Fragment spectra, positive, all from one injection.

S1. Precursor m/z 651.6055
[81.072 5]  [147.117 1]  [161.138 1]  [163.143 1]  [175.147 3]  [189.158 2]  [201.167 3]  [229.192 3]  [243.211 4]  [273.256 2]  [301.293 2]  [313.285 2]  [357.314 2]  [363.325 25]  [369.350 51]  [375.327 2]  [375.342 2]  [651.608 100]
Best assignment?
A weak lead: CE 18:1, C45H78O2, [M+H]+. Confidence 0.59. Elutes at 11.0 min.
Assigned peaks: m/z 651.608 precursor; m/z 375.327 C25H43O2+; m/z 369.350 C27H45+; m/z 363.325 C24H43O2+; m/z 243.211 C18H27+

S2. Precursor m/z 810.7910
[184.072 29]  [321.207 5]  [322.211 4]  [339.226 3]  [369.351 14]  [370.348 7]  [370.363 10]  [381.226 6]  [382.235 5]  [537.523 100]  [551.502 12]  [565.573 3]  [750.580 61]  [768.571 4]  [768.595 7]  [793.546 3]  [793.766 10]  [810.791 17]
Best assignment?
Best ion formula, uncertain: C51H104NO5+. Elutes at 11.0 min.
Assigned peaks: m/z 810.791 precursor; m/z 793.766 C51H101O5+ loss of NH3; m/z 537.523 C35H69O3+; m/z 370.348 C26H44N+; m/z 369.351 C27H45+

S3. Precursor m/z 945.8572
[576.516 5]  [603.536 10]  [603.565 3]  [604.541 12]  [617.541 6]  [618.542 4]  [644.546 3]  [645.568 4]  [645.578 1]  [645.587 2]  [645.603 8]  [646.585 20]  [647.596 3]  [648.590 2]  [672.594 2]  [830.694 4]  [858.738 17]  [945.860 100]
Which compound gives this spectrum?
Best ion formula, uncertain: C59H113N2O6+. This ion alone may not settle the call. Confidence 0.85. Elutes at 11.0 min.
Assigned peaks: m/z 945.860 precursor; m/z 672.594 C43H78NO4+; m/z 645.603 C39H81O6+; m/z 645.587 C42H77O4+; m/z 645.568 C41H75NO4+•; m/z 644.546 C40H72N2O4+•; m/z 618.542 C39H72NO4+; m/z 617.541 C39H71NO4+•; m/z 603.565 C35H75N2O5+; m/z 603.536 C39H71O4+; m/z 576.516 C33H70NO6+

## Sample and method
Source: Homo sapiens
Sample metadata: clinical group: metabolic syndrome; time: visit 1; material: plasma
Data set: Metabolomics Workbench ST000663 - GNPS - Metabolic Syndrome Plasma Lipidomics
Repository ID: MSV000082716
